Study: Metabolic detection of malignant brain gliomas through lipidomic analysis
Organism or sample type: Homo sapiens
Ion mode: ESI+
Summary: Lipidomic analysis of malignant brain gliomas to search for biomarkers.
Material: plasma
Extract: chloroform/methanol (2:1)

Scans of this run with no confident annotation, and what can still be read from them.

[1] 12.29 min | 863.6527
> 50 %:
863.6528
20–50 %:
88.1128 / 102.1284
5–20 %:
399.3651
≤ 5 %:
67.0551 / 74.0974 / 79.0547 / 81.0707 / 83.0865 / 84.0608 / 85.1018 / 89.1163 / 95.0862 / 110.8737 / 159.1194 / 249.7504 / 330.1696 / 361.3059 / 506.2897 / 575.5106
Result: Fragments with one fitting formula: 102.1284 C6H16N+, 95.0862 C7H11+, 88.1128 C5H14N+, 85.1018 C6H13+, 83.0865 C6H11+, 81.0707 C6H9+, 79.0547 C6H7+, 74.0974 C4H12N+, 67.0551 C5H7+.

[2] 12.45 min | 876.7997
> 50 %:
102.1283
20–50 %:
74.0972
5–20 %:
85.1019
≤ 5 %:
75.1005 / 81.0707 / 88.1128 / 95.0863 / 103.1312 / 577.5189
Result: Ion formula probably C55H106NO6+. Likely class: Glycerolipids. Estimated probability 0.85.
Fragment ions: 85.1019: C6H13+

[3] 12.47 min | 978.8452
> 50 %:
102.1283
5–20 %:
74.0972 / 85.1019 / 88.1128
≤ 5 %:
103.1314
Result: Ion formula probably C63H112NO6+. Estimated probability 0.84.
Fragment ions: 85.1019: C6H13+

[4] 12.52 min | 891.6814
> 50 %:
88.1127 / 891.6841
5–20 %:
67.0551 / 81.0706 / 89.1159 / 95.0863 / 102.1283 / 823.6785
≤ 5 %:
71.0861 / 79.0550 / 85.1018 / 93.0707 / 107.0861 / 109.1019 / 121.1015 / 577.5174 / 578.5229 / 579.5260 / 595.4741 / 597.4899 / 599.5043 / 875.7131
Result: Ion formula C55H96KO6+; adduct and structure open. Another ion of the same compound would help confirm this. Much of the strong signal is not assigned to this ion.

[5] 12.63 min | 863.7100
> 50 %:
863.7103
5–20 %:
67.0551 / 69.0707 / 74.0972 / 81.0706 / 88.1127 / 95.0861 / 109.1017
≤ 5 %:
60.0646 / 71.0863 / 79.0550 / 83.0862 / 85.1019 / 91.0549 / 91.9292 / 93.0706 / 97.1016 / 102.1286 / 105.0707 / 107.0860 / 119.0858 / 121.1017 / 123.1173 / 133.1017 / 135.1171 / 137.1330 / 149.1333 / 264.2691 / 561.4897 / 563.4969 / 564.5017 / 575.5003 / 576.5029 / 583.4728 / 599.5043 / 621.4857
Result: Ion formula C54H96NaO6+; adduct and structure open. Likely class: Glycerolipids. Estimated probability 0.97.
Fragment ions: 863.7103: C54H96NaO6+ precursor | 621.4857: C39H66NaO4+ | 149.1333: C11H17+ | 137.1330: C10H17+ | 135.1171: C10H15+ | 123.1173: C9H15+ | 121.1017: C9H13+ | 109.1017: C8H13+ | 107.0860: C8H11+ | 105.0707: C8H9+ | 97.1016: C7H13+ | 95.0861: C7H11+ | 93.0706: C7H9+ | 91.0549: C7H7+ | 85.1019: C6H13+ | 83.0862: C6H11+ | 81.0706: C6H9+ | 79.0550: C6H7+ | 71.0863: C5H11+ | 69.0707: C5H9+ | 67.0551: C5H7+

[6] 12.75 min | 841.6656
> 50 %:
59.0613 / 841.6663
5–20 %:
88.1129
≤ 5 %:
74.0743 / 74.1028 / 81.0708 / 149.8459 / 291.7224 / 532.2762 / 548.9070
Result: Fragments with one fitting formula: 88.1129 C5H14N+, 81.0708 C6H9+, 59.0613 C2H7N2+.

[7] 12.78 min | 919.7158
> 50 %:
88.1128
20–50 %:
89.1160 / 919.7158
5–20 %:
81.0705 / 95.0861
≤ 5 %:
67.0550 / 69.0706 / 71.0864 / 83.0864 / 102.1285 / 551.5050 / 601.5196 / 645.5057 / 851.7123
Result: Fragments with one fitting formula: 95.0861 C7H11+, 88.1128 C5H14N+, 81.0705 C6H9+.

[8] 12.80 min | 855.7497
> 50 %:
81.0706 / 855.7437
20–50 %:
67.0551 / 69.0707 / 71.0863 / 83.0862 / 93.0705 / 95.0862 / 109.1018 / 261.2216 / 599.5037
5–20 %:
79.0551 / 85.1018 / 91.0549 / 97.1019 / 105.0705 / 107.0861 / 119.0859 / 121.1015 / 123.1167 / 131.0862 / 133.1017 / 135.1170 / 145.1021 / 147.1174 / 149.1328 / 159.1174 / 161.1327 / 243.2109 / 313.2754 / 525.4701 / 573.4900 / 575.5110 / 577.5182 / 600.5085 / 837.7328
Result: Fragments with one fitting formula: 161.1327 C12H17+, 159.1174 C12H15+, 149.1328 C11H17+, 147.1174 C11H15+, 145.1021 C11H13+, 135.1170 C10H15+, 133.1017 C10H13+, 131.0862 C10H11+, 123.1167 C9H15+, 121.1015 C9H13+, 119.0859 C9H11+, 109.1018 C8H13+, 107.0861 C8H11+, 105.0705 C8H9+, 97.1019 C7H13+, 95.0862 C7H11+, 93.0705 C7H9+, 91.0549 C7H7+, 85.1018 C6H13+, 83.0862 C6H11+, 81.0706 C6H9+, 79.0551 C6H7+, 71.0863 C5H11+, 69.0707 C5H9+, 67.0551 C5H7+.

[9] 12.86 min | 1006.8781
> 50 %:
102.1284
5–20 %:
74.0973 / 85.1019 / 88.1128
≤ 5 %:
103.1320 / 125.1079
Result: Ion formula probably C65H116NO6+. Estimated probability 0.79.
Fragment ions: 85.1019: C6H13+

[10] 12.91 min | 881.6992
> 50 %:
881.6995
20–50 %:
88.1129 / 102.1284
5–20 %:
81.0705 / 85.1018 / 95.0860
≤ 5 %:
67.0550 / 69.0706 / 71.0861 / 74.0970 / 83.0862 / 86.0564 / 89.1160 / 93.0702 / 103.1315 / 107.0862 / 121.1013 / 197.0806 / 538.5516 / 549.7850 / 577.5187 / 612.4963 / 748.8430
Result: Ion formula probably C54H98KO6+. Another ion of the same compound would help confirm this.

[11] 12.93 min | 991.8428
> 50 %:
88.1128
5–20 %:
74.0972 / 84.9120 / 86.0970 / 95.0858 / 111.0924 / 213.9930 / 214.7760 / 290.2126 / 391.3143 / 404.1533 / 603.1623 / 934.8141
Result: Ion formula probably C63H111N2O6+. Another ion of the same compound would help confirm this. Estimated probability 0.82.
Fragment ions: 391.3143: C27H39N2+ | 290.2126: C18H28NO2+ | 111.0924: C6H11N2+ | 95.0858: C7H11+ | 88.1128: C5H14N+ | 86.0970: C5H12N+ | 74.0972: C4H12N+

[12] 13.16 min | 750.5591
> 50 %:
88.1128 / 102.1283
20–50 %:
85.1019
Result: Fragments with one fitting formula: 102.1283 C6H16N+, 88.1128 C5H14N+, 85.1019 C6H13+.

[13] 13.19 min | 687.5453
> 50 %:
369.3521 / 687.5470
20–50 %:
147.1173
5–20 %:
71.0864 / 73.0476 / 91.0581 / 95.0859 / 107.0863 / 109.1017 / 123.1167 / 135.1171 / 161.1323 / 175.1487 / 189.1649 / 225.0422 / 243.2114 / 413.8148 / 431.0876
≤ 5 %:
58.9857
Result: Likely the lipid CE 18:2 (C45H76O2, [M+K]+). Another ion of the same compound would help confirm this. Estimated probability 0.75.
Fragment ions: 687.5470: C45H76KO2+ precursor | 369.3521: C27H45+ | 243.2114: C18H27+ | 189.1649: C14H21+ | 175.1487: C13H19+ | 161.1323: C12H17+ | 147.1173: C11H15+ | 135.1171: C10H15+ | 123.1167: C9H15+ | 109.1017: C8H13+ | 107.0863: C8H11+ | 95.0859: C7H11+ | 71.0864: C5H11+

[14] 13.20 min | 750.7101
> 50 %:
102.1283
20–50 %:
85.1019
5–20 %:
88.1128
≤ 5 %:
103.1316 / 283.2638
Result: Ranked ion formulas (unconfirmed): C51H92NO2+ (score 0.90, explains 93%). If C51H92NO2+: fragment formulas: 283.2638 C18H35O2+, 85.1019 C6H13+.

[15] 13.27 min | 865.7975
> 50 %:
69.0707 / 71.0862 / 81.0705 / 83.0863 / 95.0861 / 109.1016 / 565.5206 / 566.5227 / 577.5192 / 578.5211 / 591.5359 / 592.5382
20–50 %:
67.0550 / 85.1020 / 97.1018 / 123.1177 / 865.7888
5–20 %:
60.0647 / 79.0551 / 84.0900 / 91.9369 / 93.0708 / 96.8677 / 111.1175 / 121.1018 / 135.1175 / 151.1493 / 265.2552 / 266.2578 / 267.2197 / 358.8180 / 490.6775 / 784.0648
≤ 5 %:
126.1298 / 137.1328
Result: Ion formula probably C53H105N2O6+. Another ion of the same compound would help confirm this. Estimated probability 0.89.
Fragment ions: 565.5206: C36H69O4+ | 151.1493: C11H19+ | 137.1328: C10H17+ | 135.1175: C10H15+ | 123.1177: C9H15+ | 121.1018: C9H13+ | 111.1175: C8H15+ | 109.1016: C8H13+ | 97.1018: C7H13+ | 95.0861: C7H11+ | 93.0708: C7H9+ | 85.1020: C6H13+ | 83.0863: C6H11+ | 81.0705: C6H9+ | 79.0551: C6H7+ | 71.0862: C5H11+ | 69.0707: C5H9+ | 67.0550: C5H7+

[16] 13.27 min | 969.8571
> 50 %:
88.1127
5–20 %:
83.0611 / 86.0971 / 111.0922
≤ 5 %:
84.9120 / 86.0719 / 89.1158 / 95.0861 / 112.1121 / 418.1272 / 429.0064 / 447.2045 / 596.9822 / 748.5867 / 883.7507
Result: Ion formula probably C61H113N2O6+. Another ion of the same compound would help confirm this. Estimated probability 0.77.
Fragment ions: 111.0922: C6H11N2+ | 88.1127: C5H14N+ | 86.0971: C5H12N+ | 83.0611: C4H7N2+
